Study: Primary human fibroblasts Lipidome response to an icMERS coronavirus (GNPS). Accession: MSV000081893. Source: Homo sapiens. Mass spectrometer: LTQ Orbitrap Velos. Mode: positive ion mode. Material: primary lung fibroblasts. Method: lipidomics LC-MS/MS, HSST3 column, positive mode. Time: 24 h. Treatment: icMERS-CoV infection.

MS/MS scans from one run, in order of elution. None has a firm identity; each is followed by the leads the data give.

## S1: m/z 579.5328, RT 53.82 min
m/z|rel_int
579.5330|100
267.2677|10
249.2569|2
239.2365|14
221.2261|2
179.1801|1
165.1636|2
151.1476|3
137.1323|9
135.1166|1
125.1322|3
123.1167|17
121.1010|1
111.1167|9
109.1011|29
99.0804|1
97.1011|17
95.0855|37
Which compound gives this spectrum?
Ion formula probably C37H71O4+.

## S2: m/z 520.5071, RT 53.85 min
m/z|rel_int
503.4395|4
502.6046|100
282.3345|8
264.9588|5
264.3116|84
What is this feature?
Ion formula C34H66NO2+; adduct and structure open. A better scan would help confirm this. Much of the strong signal is not assigned to this ion.

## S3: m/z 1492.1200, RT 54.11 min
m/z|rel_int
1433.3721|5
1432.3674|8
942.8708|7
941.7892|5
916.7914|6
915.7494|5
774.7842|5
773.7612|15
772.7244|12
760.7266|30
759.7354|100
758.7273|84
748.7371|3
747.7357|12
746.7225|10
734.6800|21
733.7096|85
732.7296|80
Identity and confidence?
Ion formula probably C82H161N2O16P2+. Another ion of the same compound would help confirm this. Much of the strong signal is not assigned to this ion.

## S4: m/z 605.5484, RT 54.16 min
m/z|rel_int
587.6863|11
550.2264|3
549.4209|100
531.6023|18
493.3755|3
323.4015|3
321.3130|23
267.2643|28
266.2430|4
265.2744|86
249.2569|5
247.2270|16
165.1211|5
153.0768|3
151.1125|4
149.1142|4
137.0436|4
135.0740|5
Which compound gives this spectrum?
Ion formula probably C39H73O4+.

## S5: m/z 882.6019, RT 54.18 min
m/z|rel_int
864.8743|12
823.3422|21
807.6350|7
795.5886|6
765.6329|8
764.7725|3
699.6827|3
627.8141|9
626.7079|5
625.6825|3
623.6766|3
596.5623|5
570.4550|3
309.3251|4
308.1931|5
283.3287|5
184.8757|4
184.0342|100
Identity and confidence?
Ion formula probably C52H85NO8P+.

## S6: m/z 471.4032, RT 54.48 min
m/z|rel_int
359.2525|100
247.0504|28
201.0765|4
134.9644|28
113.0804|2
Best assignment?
Ion formula C28H55O5+; adduct and structure open. A better scan would help confirm this. Much of the strong signal is not assigned to this ion.

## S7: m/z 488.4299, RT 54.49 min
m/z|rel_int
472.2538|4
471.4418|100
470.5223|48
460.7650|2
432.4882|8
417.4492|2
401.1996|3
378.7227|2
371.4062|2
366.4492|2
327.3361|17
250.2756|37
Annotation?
Ion formula probably C28H58NO5+. Another ion of the same compound would help confirm this. Much of the strong signal is not assigned to this ion.

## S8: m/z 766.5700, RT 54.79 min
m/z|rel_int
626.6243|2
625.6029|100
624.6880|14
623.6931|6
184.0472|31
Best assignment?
Ion formula probably C44H81NO7P+. A better scan would help confirm this.

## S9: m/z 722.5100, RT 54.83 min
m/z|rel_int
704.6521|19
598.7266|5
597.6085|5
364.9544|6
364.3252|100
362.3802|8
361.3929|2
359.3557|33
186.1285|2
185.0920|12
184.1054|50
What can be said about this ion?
Ion formula C41H73NO7P+; adduct and structure open. Likely class: Glycerophospholipids. A better scan would help confirm this.

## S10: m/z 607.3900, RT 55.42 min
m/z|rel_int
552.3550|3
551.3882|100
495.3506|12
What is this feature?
Ion formula probably C38H56O4P+. A better scan would help confirm this. Much of the strong signal is not assigned to this ion.

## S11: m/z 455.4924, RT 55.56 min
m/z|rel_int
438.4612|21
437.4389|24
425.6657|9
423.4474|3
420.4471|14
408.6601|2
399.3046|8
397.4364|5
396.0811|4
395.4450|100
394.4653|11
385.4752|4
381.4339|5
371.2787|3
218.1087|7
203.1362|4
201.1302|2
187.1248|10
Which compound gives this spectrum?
Candidate ion formulas, none certain: C29H63N2O+, score 0.16.

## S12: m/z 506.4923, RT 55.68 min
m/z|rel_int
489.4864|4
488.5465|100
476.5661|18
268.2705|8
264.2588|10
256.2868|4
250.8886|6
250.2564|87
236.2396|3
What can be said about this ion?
Ion formula C33H64NO2+; adduct and structure open. A better scan would help confirm this. Much of the strong signal is not assigned to this ion.

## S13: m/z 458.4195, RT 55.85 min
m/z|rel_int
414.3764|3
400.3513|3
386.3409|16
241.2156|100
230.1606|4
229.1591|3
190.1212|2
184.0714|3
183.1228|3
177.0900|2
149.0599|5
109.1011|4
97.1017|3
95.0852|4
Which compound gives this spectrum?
Likely formula C27H52O4 ([M+NH4]+, ion C27H56NO4+).
Chance of each structure for C27H52O4 [M+NH4]+: 2-dodecanoyloxypropyl dodecanoate, CCCCCCCCCCCC(=O)OCC(C)OC(=O)CCCCCCCCCCC 0.30 | 3-dodecanoyloxypropyl dodecanoate, CCCCCCCCCCCC(=O)OCCCOC(=O)CCCCCCCCCCC 0.07 | other 0.63

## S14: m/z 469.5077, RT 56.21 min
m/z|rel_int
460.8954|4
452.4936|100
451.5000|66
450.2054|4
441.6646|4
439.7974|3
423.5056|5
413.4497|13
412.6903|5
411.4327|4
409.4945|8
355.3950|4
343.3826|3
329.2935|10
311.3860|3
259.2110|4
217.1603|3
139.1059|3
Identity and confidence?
Precursor loses H2O to 451.5000. Ion formula probably C30H65N2O+. A better scan would help confirm this.

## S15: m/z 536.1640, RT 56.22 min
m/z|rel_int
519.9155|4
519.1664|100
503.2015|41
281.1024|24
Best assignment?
Reads as siloxane background ion. A better scan would help confirm this.

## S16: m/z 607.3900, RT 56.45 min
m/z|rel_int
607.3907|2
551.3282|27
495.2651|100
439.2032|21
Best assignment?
Precursor loses C4H8 to 551.3282. Likely formula C38H55O4P ([M+H]+, ion C38H56O4P+).
Chance of each structure for C38H55O4P [M+H]+: CC(C)(C)c1ccc(OP(=O)(Oc2ccc(C(C)(C)C)cc2C(C)(C)C)Oc2ccc(C(C)(C)C)cc2C(C)(C)C)cc1 (in silico) 0.16 | (2-tert-butylphenyl) bis(2,4-ditert-butylphenyl) phosphate, CC(C)(C)c1ccc(OP(=O)(Oc2ccccc2C(C)(C)C)Oc2ccc(C(C)(C)C)cc2C(C)(C)C)c(C(C)(C)C)c1 0.04 | other 0.80

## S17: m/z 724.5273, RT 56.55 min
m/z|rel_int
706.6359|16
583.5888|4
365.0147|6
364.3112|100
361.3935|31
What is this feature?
Ion formula C41H75NO7P+; adduct and structure open. A better scan would help confirm this.

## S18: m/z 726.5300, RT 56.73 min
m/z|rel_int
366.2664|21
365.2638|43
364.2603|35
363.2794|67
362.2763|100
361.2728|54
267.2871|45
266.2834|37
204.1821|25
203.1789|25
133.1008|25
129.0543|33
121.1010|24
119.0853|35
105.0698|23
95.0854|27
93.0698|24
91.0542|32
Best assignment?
Ion formula probably C41H75NO7P+. What was isolated is the M+2 isotope of that ion.

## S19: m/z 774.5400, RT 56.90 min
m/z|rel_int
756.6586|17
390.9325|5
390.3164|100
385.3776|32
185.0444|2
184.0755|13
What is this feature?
Ion formula probably C45H77NO7P+.

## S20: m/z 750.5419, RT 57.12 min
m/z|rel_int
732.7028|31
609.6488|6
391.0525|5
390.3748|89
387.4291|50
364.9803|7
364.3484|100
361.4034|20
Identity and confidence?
Ion formula C43H77NO7P+; adduct and structure open. A better scan would help confirm this. Much of the strong signal is not assigned to this ion.

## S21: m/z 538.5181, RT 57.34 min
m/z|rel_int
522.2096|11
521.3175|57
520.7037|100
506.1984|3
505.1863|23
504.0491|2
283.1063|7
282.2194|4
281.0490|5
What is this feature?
Ion formula probably C34H68NO3+. A better scan would help confirm this.

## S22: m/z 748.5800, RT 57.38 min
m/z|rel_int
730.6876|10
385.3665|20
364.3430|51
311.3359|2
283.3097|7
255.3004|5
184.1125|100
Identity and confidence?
Ion formula probably C41H83NO8P+. A better scan would help confirm this.

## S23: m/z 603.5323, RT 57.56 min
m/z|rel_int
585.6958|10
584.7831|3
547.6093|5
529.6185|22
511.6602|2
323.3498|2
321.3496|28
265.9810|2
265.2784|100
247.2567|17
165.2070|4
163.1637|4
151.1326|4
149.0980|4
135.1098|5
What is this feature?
Ion formula probably C39H71O4+.

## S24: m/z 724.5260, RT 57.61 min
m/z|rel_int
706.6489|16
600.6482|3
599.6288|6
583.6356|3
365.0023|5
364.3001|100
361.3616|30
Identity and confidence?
Ion formula probably C41H75NO7P+. Likely class: Glycerophospholipids.

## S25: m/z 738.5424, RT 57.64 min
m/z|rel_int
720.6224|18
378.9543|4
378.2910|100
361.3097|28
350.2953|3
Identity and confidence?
Ion formula C42H77NO7P+; adduct and structure open. Likely class: Glycerophospholipids. A better scan would help confirm this.
